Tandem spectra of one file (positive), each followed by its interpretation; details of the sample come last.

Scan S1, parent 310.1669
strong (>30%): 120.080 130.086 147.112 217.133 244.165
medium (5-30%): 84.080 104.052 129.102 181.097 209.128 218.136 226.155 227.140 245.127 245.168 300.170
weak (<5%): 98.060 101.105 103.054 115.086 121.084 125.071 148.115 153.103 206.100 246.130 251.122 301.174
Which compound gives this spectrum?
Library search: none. No confident formula. Low-mass fragments fit 120.080 C8H10N+, 84.080 C5H10N+. Retention 3.1 min.

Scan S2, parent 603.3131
strong (>30%): 244.129
medium (5-30%): 136.075 [C8H10NO+] 147.076 [C5H11N2O3+] 169.133 [C9H17N2O+] 197.128 [C10H17N2O2+] 233.129 [C13H17N2O2+] 245.132 261.124 [C14H17N2O3+] 407.193 504.245 [C24H34N5O7+] 603.313 [C29H43N6O8+ (precursor)]
weak (<5%): 130.049 198.131 217.121 227.103 314.171 360.191 457.243
What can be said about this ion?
[M+H]+ of C29H42N6O8; probably CC(C)C(N)C(=O)N1CCCC1C(=O)NC(Cc1ccc(O)cc1)C(=O)N1CCCC1C(=O)NC(CCC(N)=O)C(=O)O or a near isomer. Confidence 0.80. Retention 2.7 min.
Candidates for C29H42N6O8 [M+H]+, with the chance of each: CC(C)C(N)C(=O)N1CCCC1C(=O)NC(Cc1ccc(O)cc1)C(=O)N1CCCC1C(=O)NC(CCC(N)=O)C(=O)O (0.80); other (0.20)

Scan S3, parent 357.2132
strong (>30%): 115.086 [C5H11N2O+] 129.102 [C6H13N2O+] 130.049 [C5H8NO3+] 148.060 [C5H10NO4+] 183.149 [C10H19N2O+] 198.125 226.118 [C10H16N3O3+] 228.171
medium (5-30%): 84.042 84.080 [C5H10N+] 86.095 [C5H12N+] 110.071 [C5H8N3+] 129.065 [C5H9N2O2+] 181.135 183.113 [C9H15N2O2+] 195.113 [C10H15N2O2+] 196.144 [C10H18N3O+] 197.129 [C10H17N2O2+] 200.174 [C10H22N3O+] 201.124 [C9H17N2O3+] 210.161 214.157 [C15H20N+] 227.119 294.181 [C15H24N3O3+] 297.228 325.221 339.201 [C16H27N4O4+] 342.253
Identity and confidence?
Ion C16H29N4O5+, likely [M+H]+ of C16H28N4O5; structure open. Confidence 0.90. Retention 2.8 min.
Candidates for C16H28N4O5 [M+H]+, with the chance of each: Pro-Gln-Ile, CCC(C)C(NC(=O)C(CCC(N)=O)NC(=O)C1CCCN1)C(=O)O (0.16); other (0.84)

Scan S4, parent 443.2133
strong (>30%): 167.080 [C8H11N2O2+] 195.077 [C9H11N2O3+] 203.138 [C9H19N2O3+] 213.087 [C9H13N2O4+] 217.117 [C9H17N2O4+] 235.120 241.082 [C10H13N2O5+] 363.177
medium (5-30%): 84.044 [C4H6NO+] 86.096 [C5H12N+] 102.054 [C4H8NO2+] 110.071 [C5H8N3+] 120.082 [C8H10N+] 129.067 129.100 166.061 173.128 [C8H17N2O2+] 197.131 [C15H17+] 208.109 212.103 [C9H14N3O3+] 236.120 266.122 [C10H20NO7+] 276.109 294.118 [C11H20NO8+] 314.171 [C14H24N3O5+] 326.174 364.180 391.173
Annotation?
Ion formula probably C19H31N4O8+. Confidence 0.80. Retention 2.7 min.

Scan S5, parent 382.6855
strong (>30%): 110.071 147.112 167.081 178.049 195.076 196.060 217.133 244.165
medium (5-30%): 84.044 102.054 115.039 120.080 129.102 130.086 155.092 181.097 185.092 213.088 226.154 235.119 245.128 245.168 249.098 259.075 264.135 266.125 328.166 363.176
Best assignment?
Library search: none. No confident formula. Low-mass fragments fit 120.080 C8H10N+, 115.039 C5H7O3+, 102.054 C4H8NO2+. Retention 2.6 min.

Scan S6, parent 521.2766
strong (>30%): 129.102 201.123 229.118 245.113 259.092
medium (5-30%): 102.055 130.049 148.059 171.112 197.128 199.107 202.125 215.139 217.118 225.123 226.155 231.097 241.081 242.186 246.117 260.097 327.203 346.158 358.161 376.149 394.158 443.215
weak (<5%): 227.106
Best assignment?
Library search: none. No confident formula. Low-mass fragments fit 130.049 C5H8NO3+, 102.055 C4H8NO2+. Retention 2.9 min.

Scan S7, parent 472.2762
strong (>30%): 147.076 [C5H11N2O3+] 155.081 [C7H11N2O2+] 169.133 [C9H17N2O+] 183.149 [C10H19N2O+] 197.129 [C10H17N2O2+] 211.144 [C11H19N2O2+] 302.171 357.212 [C16H29N4O5+]
medium (5-30%): 86.094 127.086 [C6H11N2O+] 130.049 [C5H8NO3+] 170.134 171.113 [C8H15N2O2+] 184.153 198.129 205.120 212.146 226.154 [C11H20N3O2+] 254.150 260.160 261.164 268.165 [C13H22N3O3+] 303.174 339.239 358.217 359.194 [C20H27N2O4+] 367.234 [C18H31N4O4+] 470.296
Best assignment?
Ion C21H38N5O7+, likely [M+H]+ of C21H37N5O7; structure open. Confidence 0.80. Retention 2.7 min.

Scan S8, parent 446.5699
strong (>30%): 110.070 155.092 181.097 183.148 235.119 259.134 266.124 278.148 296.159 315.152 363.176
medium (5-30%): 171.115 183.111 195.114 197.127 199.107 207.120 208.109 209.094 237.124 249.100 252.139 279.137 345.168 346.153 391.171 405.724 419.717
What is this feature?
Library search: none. No confident formula. Retention 2.9 min.

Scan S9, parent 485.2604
strong (>30%): 132.101 [C6H14NO2+] 197.128 [C10H17N2O2+] 243.134 [C11H19N2O4+]
medium (5-30%): 86.096 [C5H12N+] 183.151 198.130 225.124 [C11H17N2O3+] 244.135 341.182
weak (<5%): 84.042 120.082 129.064 133.104 141.066 [C6H9N2O2+] 187.107 211.143 217.131 [C13H17N2O+] 226.122 245.131
Identity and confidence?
Ion formula probably C22H37N4O8+. Confidence 0.90. Retention 2.6 min.

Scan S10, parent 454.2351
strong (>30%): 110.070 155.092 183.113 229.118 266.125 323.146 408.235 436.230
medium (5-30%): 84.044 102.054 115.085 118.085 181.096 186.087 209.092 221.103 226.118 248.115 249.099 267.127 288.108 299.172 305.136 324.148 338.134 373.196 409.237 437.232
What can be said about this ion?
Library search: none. No confident formula. Low-mass fragments fit 118.085 C5H12NO2+, 115.085 C5H11N2O+, 102.054 C4H8NO2+. Retention 3.1 min.

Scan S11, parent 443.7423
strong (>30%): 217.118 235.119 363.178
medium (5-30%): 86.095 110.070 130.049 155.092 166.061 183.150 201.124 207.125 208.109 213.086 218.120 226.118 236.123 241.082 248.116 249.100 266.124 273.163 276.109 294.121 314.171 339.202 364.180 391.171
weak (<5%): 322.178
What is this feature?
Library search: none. No confident formula. Low-mass fragments fit 130.049 C5H8NO3+, 86.095 C5H12N+. Retention 2.7 min.

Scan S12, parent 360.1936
strong (>30%): 116.070 [C5H10NO2+] 217.133 [C13H17N2O+] 229.154 [C11H21N2O3+]
medium (5-30%): 104.052 [C4H10NS+] 120.080 [C8H10N+] 167.081 [C8H11N2O2+] 169.075 [C11H9N2+] 181.096 [C9H13N2O2+] 183.147 [C10H19N2O+] 230.158 263.140
weak (<5%): 86.097 98.059 110.070 [C5H8N3+] 121.084 132.103 168.085 171.077 183.111 199.110 201.107 217.082 218.133 245.129 312.192 360.193 [C16H30N3O4S+ (precursor)]
Identity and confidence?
Ion formula probably C16H30N3O4S+. Confidence 0.70. Retention 3.1 min.
Candidates for C16H29N3O4S [M+H]+, with the chance of each: Met-Pro-Leu, CSCCC(N)C(=O)N1CCCC1C(=O)NC(CC(C)C)C(=O)O (0.05); Met-Pro-Ile, CCC(C)C(NC(=O)C1CCCN1C(=O)C(N)CCSC)C(=O)O (0.05); other (0.90)

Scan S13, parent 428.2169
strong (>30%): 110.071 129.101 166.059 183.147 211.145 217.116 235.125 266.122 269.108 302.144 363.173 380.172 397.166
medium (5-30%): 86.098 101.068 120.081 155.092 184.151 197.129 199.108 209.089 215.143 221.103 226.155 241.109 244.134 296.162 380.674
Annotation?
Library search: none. No confident formula. Low-mass fragments fit 120.081 C8H10N+. Retention 2.7 min.

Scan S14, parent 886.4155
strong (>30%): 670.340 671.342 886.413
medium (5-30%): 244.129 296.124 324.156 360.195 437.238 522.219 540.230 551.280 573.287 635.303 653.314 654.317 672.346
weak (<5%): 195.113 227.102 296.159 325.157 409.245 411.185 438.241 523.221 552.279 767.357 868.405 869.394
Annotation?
Ion C37H60N9O16+, likely [M+H]+ of C37H59N9O16; structure open. Confidence 0.80. Retention 3.0 min.

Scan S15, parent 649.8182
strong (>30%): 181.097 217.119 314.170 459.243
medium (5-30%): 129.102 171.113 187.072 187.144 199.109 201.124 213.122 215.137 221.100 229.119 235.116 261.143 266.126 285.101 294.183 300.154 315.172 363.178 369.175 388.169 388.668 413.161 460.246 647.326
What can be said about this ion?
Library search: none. No confident formula. Retention 2.7 min.

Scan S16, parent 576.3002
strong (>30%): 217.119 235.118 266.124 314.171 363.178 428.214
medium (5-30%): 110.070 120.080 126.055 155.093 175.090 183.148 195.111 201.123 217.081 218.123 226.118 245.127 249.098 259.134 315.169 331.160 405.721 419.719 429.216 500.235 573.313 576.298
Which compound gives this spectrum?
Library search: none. No confident formula. Low-mass fragments fit 120.080 C8H10N+. Retention 3.0 min.

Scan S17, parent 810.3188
strong (>30%): 171.076 [C7H11N2O3+] 219.079 229.118 231.097 247.074 300.119 376.117 463.148 528.176 546.186 675.229
medium (5-30%): 247.128 261.089 282.109 318.128 330.165 348.175 377.119 399.185 435.208 445.139 547.187 564.194 657.216 676.229 693.242 774.295 [C31H48N7O14S+] 810.316 [C31H52N7O16S+ (precursor)]
Identity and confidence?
Ion formula probably C31H52N7O16S+. Confidence 0.66. Retention 2.8 min.
Candidates for C31H51N7O16S [M+H]+, with the chance of each: CSCCC(NC(=O)C(N)CC(=O)O)C(=O)NC(CCC(=O)O)C(=O)NC(CO)C(=O)NC(C(=O)NC(CCC(=O)O)C(=O)NC(C(=O)O)C(C)C)C(C)O (in silico) (0.12); other (0.88)

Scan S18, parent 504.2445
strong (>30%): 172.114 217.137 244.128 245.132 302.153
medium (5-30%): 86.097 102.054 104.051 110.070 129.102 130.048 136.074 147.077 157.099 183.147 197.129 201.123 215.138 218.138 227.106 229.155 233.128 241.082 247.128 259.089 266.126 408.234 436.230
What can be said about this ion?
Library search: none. No confident formula. Low-mass fragments fit 102.054 C4H8NO2+, 86.097 C5H12N+. Retention 3.0 min.

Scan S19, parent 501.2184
strong (>30%): 130.050 [C5H8NO3+] 148.060 [C5H10NO4+] 197.128 [C10H17N2O2+] 241.081 [C10H13N2O5+] 259.092 [C10H15N2O6+]
medium (5-30%): 84.043 [C4H6NO+] 86.095 [C5H12N+] 102.054 [C4H8NO2+] 129.064 [C5H9N2O2+] 129.101 [C6H13N2O+] 195.076 [C9H11N2O3+] 198.130 203.102 [C8H15N2O4+] 213.086 [C9H13N2O4+] 225.124 [C11H17N2O3+] 226.126 242.083 260.094 354.166 [C16H24N3O6+]
weak (<5%): 141.064 155.082 167.082 [C8H11N2O2+] 173.128 215.141 223.072 266.117 277.102 [C10H17N2O7+] 326.170
Annotation?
Ion C21H33N4O10+, likely [M+H]+ of C21H32N4O10; structure open. Confidence 0.89. Retention 2.9 min.
Candidates for C21H32N4O10 [M+H]+, with the chance of each: CC(C)CC(NC(=O)C1CCC(=O)N1)C(=O)NC(CCC(=O)O)C(=O)NC(CCC(=O)O)C(=O)O (in silico) (0.08); CCC(C)C(NC(=O)C1CCC(=O)N1)C(=O)NC(CCC(=O)O)C(=O)NC(CCC(=O)O)C(=O)O (in silico) (0.07); other (0.85)

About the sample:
Organism or sample type: Staphylococcus aureus
MS platform: impact
Study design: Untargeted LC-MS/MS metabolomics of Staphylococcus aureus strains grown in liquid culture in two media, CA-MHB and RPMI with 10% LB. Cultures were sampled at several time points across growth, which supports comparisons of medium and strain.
Run details: method: positive polarity, MS2; strain: LAC; medium: CA-MHB; time: 3.0 h
Project: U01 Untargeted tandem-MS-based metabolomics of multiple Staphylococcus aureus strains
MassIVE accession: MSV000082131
